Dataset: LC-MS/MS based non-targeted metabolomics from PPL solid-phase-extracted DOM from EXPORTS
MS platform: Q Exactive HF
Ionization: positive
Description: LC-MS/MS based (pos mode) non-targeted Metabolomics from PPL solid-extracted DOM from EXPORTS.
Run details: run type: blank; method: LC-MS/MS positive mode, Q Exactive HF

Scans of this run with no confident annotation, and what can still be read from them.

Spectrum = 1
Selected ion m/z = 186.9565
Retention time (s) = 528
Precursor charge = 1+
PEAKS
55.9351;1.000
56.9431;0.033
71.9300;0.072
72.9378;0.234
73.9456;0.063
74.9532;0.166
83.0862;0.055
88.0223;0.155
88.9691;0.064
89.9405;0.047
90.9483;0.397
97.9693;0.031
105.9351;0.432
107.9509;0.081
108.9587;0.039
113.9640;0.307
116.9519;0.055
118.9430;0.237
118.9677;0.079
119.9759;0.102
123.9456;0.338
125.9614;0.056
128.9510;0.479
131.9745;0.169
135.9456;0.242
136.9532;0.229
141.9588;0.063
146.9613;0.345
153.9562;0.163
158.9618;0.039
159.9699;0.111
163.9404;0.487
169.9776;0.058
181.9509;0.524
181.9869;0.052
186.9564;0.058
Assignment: Reads as inorganic or metal-containing ion.

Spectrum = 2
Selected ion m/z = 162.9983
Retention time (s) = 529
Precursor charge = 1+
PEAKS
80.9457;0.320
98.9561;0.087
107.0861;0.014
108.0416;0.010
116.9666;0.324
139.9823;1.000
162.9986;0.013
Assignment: Reads as inorganic or metal-containing ion.

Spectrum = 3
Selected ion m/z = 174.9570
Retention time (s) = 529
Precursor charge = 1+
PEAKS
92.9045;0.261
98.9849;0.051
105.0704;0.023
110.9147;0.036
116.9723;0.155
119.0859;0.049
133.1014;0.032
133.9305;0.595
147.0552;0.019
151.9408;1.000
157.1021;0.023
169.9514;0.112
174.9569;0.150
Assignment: Reads as inorganic or metal-containing ion.

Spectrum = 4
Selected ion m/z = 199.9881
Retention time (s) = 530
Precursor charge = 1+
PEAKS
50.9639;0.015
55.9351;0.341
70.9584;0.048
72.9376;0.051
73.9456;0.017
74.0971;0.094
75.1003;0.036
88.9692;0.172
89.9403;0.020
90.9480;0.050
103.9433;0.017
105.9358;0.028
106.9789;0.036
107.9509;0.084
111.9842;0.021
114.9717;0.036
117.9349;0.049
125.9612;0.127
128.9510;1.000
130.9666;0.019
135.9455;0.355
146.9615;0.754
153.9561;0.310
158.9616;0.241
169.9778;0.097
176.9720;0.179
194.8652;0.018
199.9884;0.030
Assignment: Reads as inorganic or metal-containing ion.

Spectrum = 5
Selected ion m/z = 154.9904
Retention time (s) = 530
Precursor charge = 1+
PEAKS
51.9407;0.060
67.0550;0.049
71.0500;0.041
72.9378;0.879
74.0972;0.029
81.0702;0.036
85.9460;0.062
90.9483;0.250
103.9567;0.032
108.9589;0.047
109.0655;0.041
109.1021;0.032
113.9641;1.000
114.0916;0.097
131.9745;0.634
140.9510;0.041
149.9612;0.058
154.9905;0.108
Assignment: Reads as inorganic or metal-containing ion.

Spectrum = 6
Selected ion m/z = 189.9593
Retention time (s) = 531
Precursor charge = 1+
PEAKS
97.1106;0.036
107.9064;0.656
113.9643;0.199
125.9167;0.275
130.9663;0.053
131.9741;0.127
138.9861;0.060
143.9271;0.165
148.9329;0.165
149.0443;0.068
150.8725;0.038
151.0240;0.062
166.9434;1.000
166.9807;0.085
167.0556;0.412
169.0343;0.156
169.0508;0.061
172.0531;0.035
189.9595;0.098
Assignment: Reads as inorganic or metal-containing ion.

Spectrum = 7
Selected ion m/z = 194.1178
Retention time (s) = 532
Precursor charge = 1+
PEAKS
54.0566;0.038
58.0658;0.255 (C3H8N+ (C8H8O2 lost))
130.9830;0.038
135.0441;0.803 (C8H7O2+ (C3H9N lost))
141.9714;0.063
149.0603;0.062 (C9H9O2+ (C2H7N lost))
170.9742;0.074
191.8629;0.041
194.1178;1.000 (C11H16NO2+ precursor)
Assignment: Tentatively (4-carboxyphenyl)methyl-trimethylazanium, C[N+](C)(C)Cc1ccc(C(=O)O)cc1 (C11H16NO2, [M]+).
Ranked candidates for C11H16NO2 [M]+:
- (4-carboxyphenyl)methyl-trimethylazanium, C[N+](C)(C)Cc1ccc(C(=O)O)cc1 0.56
- (3-carboxyphenyl)methyl-trimethylazanium, C[N+](C)(C)Cc1cccc(C(=O)O)c1 0.06
- other 0.38

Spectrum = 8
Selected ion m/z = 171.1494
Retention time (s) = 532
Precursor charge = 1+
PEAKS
55.0550;0.098 (C4H7+ (C5H12N2O lost))
71.9299;0.016
72.0450;0.835 (C3H6NO+ (C6H13N lost))
72.9377;0.016
83.0861;0.251 (C6H11+ (C3H8N2O lost))
88.9529;0.014
89.0715;1.000 (C3H9N2O+ (C6H10 lost))
89.9070;0.018
89.9404;0.144
90.8636;0.012
97.0080;0.026
107.9508;0.092
120.0238;0.021
125.9612;0.093
128.9509;0.027
129.9531;0.017
130.9668;0.144
148.0187;0.026
148.9771;0.443
153.0000;0.017
171.1493;0.909 (C9H19N2O+ precursor)
Assignment: C9H19N2O+; most likely C9H18N2O as [M+H]+. No structure assigned.
Ranked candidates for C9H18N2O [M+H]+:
- 3-Cyclohexyl-1,1-dimethylurea, CN(C)C(=O)NC1CCCCC1 0.49
- other 0.51

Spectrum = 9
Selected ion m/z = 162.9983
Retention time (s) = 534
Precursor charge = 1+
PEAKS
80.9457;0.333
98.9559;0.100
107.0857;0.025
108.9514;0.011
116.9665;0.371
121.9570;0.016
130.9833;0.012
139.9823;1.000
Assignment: Reads as inorganic or metal-containing ion.

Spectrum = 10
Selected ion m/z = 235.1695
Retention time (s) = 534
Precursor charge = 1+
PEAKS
57.0341;0.059 (C3H5O+ (C12H18O lost))
57.0706;0.206 (C4H9+ (C11H14O2 lost))
57.9949;0.056
82.9453;0.064
94.8578;0.057
121.1017;0.134 (C9H13+ (C6H10O2 lost))
128.8354;0.058
179.1069;0.155 (C11H15O2+ (C4H8 lost))
179.1433;0.193 (C12H19O+ (C3H4O lost))
179.9705;0.053
189.1647;0.071 (C14H21+ (CH2O2 lost))
235.1695;1.000 (C15H23O2+ precursor)
Assignment: C15H23O2+; most likely C15H22O2 as [M+H]+. No structure assigned.
Ranked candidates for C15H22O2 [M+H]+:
- 3,5-Di-tert-butylsalicylaldehyde, CC(C)(C)c1cc(C=O)c(O)c(C(C)(C)C)c1 0.30
- 3,5-Ditert-butyl-4-hydroxybenzaldehyde, CC(C)(C)c1cc(C=O)cc(C(C)(C)C)c1O 0.20
- (4-tert-butyl-2-ethylphenyl) propanoate, CCC(=O)Oc1ccc(C(C)(C)C)cc1CC 0.04
- other 0.46

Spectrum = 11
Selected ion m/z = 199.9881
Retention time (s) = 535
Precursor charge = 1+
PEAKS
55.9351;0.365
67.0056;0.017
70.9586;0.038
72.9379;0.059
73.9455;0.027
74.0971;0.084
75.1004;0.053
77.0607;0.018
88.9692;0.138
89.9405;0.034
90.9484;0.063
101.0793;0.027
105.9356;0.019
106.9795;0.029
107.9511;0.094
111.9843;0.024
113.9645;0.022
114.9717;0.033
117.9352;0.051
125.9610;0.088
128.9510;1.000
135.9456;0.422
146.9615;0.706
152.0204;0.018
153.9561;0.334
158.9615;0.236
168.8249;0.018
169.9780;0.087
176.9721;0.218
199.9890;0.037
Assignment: Reads as inorganic or metal-containing ion.

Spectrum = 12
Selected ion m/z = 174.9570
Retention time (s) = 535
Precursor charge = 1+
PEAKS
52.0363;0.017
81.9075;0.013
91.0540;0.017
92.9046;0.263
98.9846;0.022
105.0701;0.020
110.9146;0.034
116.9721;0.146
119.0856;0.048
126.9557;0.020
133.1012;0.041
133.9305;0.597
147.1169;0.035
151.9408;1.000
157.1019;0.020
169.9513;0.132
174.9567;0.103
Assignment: Reads as inorganic or metal-containing ion.

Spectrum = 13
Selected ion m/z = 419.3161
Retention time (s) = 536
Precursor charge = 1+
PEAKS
51.0558;0.052
57.0706;0.538 (C4H9+)
71.0862;1.000 (C5H11+)
85.1018;0.557 (C6H13+)
149.0235;0.765 (C8H5O3+)
153.8504;0.054
196.8288;0.066
218.0694;0.231
291.9638;0.065
303.3384;0.068
321.1099;0.058
Assignment: C26H43O4+; most likely C26H42O4 as [M+H]+. No structure assigned.
Ranked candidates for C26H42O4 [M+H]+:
- Diisononyl phthalate, CC(C)CCCCCCOC(=O)c1ccccc1C(=O)OCCCCCCC(C)C 0.30
- Bis(3,5,5-trimethylhexyl) phthalate, CC(CCOC(=O)c1ccccc1C(=O)OCCC(C)CC(C)(C)C)CC(C)(C)C 0.05
- bis(2,4-dimethylheptyl) benzene-1,2-dicarboxylate, CCCC(C)CC(C)COC(=O)c1ccccc1C(=O)OCC(C)CC(C)CCC 0.03
- other 0.62

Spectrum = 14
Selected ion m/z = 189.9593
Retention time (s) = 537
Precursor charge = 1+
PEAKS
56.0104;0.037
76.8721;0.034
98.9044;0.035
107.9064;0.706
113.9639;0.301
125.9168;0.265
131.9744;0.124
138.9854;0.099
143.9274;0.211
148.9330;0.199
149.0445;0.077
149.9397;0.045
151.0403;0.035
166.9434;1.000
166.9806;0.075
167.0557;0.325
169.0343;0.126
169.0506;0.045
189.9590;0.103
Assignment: Reads as inorganic or metal-containing ion.

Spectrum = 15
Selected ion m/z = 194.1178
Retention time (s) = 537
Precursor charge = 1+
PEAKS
58.0659;0.191 (C3H8N+ (C8H8O2 lost))
135.0443;0.758 (C8H7O2+ (C3H9N lost))
141.9706;0.045
146.9115;0.039
149.0604;0.084 (C9H9O2+ (C2H7N lost))
176.8042;0.039
194.1176;1.000 (C11H16NO2+ precursor)
Assignment: Tentatively (4-carboxyphenyl)methyl-trimethylazanium, C[N+](C)(C)Cc1ccc(C(=O)O)cc1 (C11H16NO2, [M]+).
Ranked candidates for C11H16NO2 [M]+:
- (4-carboxyphenyl)methyl-trimethylazanium, C[N+](C)(C)Cc1ccc(C(=O)O)cc1 0.56
- (3-carboxyphenyl)methyl-trimethylazanium, C[N+](C)(C)Cc1cccc(C(=O)O)c1 0.06
- other 0.38

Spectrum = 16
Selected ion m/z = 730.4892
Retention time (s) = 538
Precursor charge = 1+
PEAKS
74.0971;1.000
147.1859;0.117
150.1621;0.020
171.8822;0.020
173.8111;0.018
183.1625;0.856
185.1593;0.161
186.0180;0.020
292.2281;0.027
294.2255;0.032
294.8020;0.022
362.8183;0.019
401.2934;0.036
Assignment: Fragments with one fitting formula: 74.0971 C4H12N+. Tentative formulas, best first: C42H68NO9+ (score 0.58, explains 56%). The first would be C42H67NO9 as [M+H]+.
